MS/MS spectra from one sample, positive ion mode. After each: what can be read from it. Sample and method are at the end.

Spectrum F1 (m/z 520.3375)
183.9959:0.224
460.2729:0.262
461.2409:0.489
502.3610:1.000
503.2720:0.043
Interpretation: The ion is C26H51NO7P+. A better scan would help confirm this. Much of the strong signal is not assigned to this ion. RT 7.2 min.

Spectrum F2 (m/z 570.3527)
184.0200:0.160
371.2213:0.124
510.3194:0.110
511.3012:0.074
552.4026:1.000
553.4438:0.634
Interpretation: Tentative composition C30H53NO7P+. A better scan would help confirm this. Much of the strong signal is not assigned to this ion. RT 7.2 min.

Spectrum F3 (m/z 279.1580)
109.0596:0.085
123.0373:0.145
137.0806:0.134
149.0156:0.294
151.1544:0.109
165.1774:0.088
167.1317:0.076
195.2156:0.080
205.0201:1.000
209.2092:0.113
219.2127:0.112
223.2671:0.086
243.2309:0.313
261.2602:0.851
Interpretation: The ion is C16H23O4+. A better scan would help confirm this. Much of the strong signal is not assigned to this ion. RT 7.3 min.

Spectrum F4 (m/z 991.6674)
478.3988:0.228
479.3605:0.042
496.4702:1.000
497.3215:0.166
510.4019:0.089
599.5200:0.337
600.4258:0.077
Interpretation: Tentative composition C48H101N2O14P2+. RT 7.4 min.
Assigned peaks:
  478.3988 C30H54O4+•
  496.4702 C31H62NO3+

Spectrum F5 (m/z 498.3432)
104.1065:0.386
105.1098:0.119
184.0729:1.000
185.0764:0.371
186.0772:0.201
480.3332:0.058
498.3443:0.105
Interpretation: Tentative composition C24H51NO7P+. What was isolated is the M+2 isotope of that ion. RT 7.4 min.

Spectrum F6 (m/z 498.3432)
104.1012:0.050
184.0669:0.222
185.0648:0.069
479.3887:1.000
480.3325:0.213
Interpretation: Tentative composition C24H51NO7P+. What was isolated is the M+2 isotope of that ion. RT 7.4 min.

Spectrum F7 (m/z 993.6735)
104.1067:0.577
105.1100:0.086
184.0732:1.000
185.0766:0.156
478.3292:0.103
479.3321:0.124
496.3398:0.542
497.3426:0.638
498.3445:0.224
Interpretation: Tentative composition C48H101N2O14P2+. What was isolated is the M+2 isotope of that ion. RT 7.4 min.

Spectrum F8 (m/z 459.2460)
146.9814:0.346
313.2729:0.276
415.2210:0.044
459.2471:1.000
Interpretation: [M+Na]+ of C21H41O7P; a weak lead is C=COP(=O)(O)OCC(O)COC(=O)CCCCCCCCCCCCCCC or something close to it. Class: Glycerophospholipids. RT 7.4 min.
Candidates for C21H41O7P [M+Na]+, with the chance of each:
  C=COP(=O)(O)OCC(O)COC(=O)CCCCCCCCCCCCCCC, p=25%
  CCCCCCCCCCCCCCCC(=O)OCC(O)COP1(=O)OCCO1 (in silico), p=10%
  none of these, p=65%
Assigned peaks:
  146.9814 C2H5NaO4P+
  313.2729 C19H37O3+
  415.2210 C19H37NaO6P+
  459.2471 C21H41NaO7P+ precursor

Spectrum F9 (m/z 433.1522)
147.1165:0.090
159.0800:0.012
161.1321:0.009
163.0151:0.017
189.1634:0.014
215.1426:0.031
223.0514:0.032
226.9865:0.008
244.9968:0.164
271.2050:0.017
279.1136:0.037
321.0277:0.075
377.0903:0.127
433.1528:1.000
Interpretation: Neutral losses: C4H8 to 377.0903. Low-mass fragments fit 161.1321 C12H17+, 147.1165 C11H15+. Candidate ion formulas, none certain: C19H31O7P2+ 0.19. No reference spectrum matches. RT 7.5 min.

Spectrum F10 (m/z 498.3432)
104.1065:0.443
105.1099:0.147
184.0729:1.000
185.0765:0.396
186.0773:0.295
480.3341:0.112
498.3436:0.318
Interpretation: Tentative composition C24H51NO7P+. What was isolated is the M+2 isotope of that ion. RT 7.5 min.

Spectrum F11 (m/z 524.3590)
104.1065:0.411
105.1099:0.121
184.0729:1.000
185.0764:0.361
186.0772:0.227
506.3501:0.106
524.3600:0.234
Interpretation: Tentative composition C26H53NO7P+. Class: Glycerophospholipids. What was isolated is the M+2 isotope of that ion. RT 7.6 min.

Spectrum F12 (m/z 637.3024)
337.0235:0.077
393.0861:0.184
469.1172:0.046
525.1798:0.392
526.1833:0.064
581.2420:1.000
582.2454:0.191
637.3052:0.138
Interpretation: Tentative composition C33H51O8P2+. RT 7.7 min.
Candidates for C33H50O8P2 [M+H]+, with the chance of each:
  CC(C)(C)c1ccc(OP2(=O)OCC3(CO2)COP(=O)(Oc2ccc(C(C)(C)C)cc2C(C)(C)C)OC3)c(C(C)(C)C)c1, p=47%
  none of these, p=53%
Assigned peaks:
  337.0235 C11H15O8P2+
  393.0861 C15H23O8P2+
  469.1172 C21H27O8P2+
  525.1798 C25H35O8P2+
  581.2420 C29H43O8P2+
  637.3052 C33H51O8P2+ precursor

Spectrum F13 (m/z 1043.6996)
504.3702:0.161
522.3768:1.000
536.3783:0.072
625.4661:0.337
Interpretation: The ion is C52H105N2O14P2+. A better scan would help confirm this. Much of the strong signal is not assigned to this ion. RT 7.7 min.

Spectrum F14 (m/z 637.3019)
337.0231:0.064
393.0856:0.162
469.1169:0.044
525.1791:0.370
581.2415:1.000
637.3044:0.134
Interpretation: Tentative composition C33H51O8P2+. This ion alone may not settle the call. RT 7.8 min.
Assigned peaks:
  337.0231 C11H15O8P2+
  393.0856 C15H23O8P2+
  469.1169 C21H27O8P2+
  525.1791 C25H35O8P2+
  581.2415 C29H43O8P2+
  637.3044 C33H51O8P2+ precursor

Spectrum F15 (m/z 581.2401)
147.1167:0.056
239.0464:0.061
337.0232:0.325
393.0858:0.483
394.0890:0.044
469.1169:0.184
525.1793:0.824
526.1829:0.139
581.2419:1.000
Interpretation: Neutral losses: C4H8 to 525.1793. Low-mass fragments fit 147.1167 C11H15+. Candidate ion formulas, none certain: C30H37N4O6S+ 0.08. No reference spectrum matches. RT 7.8 min.

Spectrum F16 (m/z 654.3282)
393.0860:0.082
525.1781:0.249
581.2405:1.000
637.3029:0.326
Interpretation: Tentative composition C33H54NO8P2+. RT 7.9 min.
Candidates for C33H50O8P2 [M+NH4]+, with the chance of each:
  CC(C)(C)c1ccc(OP2(=O)OCC3(CO2)COP(=O)(Oc2ccc(C(C)(C)C)cc2C(C)(C)C)OC3)c(C(C)(C)C)c1, p=33%
  none of these, p=67%
Assigned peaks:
  393.0860 C15H23O8P2+
  525.1781 C25H35O8P2+
  581.2405 C29H43O8P2+
  637.3029 C33H51O8P2+

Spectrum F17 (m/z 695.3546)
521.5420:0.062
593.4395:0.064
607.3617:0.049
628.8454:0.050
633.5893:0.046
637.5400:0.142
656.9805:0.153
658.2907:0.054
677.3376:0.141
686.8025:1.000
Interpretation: Tentative composition C35H57N2O8P2+. This ion alone may not settle the call. Much of the strong signal is not assigned to this ion. RT 7.9 min.

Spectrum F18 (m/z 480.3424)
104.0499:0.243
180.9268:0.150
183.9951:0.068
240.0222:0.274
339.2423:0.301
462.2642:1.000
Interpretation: The ion is C24H51NO6P+. A better scan would help confirm this. RT 7.9 min.

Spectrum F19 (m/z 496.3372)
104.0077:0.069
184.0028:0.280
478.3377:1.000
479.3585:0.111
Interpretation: The ion is C24H51NO7P+. Much of the strong signal is not assigned to this ion. RT 8.0 min.

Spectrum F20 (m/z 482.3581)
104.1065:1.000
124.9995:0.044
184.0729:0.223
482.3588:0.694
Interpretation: Probably LPC O-16:0, C24H52NO6P, as [M+H]+. RT 8.1 min.
Assigned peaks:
  104.1065 C5H14NO+
  124.9995 C2H6O4P+
  184.0729 C5H15NO4P+
  482.3588 C24H53NO6P+ precursor

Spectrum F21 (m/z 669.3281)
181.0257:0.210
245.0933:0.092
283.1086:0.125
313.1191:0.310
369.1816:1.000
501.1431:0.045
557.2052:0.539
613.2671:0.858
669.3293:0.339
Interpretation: Neutral losses: C4H8 to 613.2671. Candidate ion formulas, none certain: C34H55O9P2+ 0.30. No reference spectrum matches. RT 8.2 min.

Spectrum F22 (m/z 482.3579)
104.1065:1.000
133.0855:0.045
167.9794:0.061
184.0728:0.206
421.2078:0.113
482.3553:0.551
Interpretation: Candidate ion formulas, none certain: C24H53NO6P+ 0.70. The first would be C24H52NO6P as [M+H]+. Assuming C24H53NO6P+: fragment formulas: 184.0728 C5H15NO4P+, 104.1065 C5H14NO+. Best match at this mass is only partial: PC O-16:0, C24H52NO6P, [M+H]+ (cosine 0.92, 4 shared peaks). RT 8.2 min.

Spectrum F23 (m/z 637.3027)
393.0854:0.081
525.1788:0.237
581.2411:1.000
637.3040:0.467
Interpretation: Neutral losses: C4H8 to 581.2411. Candidate ion formulas, none certain: C29H49O15+ 0.90. The first would be C29H48O15 as [M+H]+. Assuming C29H49O15+: fragment formulas: 581.2411 C25H41O15+, 525.1788 C21H33O15+, 393.0854 C11H21O15+. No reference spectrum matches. RT 8.3 min.

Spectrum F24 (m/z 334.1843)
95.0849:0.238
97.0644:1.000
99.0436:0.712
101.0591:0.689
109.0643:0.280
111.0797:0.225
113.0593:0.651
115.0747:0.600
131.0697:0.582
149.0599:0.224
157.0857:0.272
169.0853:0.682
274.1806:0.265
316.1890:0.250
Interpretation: Tentative composition C15H28NO7+. This spectrum alone may not be enough to confirm it. RT 8.4 min.
Assigned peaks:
  95.0849 C7H11+
  97.0644 C6H9O+
  99.0436 C5H7O2+
  101.0591 C5H9O2+
  109.0643 C7H9O+
  111.0797 C7H11O+
  113.0593 C6H9O2+
  115.0747 C6H11O2+
  131.0697 C6H11O3+
  149.0599 C9H9O2+
  157.0857 C8H13O3+
  169.0853 C9H13O3+

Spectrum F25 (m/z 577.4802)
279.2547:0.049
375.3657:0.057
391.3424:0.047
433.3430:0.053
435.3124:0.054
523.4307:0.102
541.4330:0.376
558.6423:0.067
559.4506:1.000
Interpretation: The ion is C36H65O5+. A better scan would help confirm this. Much of the strong signal is not assigned to this ion. RT 8.4 min.

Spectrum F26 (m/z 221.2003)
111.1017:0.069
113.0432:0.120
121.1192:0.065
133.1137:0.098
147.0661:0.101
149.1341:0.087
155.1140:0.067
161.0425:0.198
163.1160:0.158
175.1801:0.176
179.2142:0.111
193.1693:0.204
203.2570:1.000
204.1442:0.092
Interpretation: Neutral losses: C2H4 to 193.1693. No confident formula. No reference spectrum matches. RT 8.5 min.

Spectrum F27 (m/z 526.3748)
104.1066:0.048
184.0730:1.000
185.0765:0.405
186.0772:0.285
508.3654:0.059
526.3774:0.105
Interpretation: The ion is C26H55NO7P+. Class: Glycerophospholipids. What was isolated is the M+2 isotope of that ion. RT 8.6 min.

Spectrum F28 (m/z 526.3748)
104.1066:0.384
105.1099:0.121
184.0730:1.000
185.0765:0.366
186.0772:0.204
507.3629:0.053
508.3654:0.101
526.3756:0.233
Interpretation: The ion is C26H55NO7P+. Class: Glycerophospholipids. What was isolated is the M+2 isotope of that ion. RT 8.9 min.

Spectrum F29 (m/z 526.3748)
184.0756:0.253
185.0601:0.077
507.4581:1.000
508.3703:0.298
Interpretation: Tentative composition C26H55NO7P+. What was isolated is the M+2 isotope of that ion. RT 8.9 min.

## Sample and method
Source: Homo sapiens
Mass spectrometer: LTQ Velos ETD
Sample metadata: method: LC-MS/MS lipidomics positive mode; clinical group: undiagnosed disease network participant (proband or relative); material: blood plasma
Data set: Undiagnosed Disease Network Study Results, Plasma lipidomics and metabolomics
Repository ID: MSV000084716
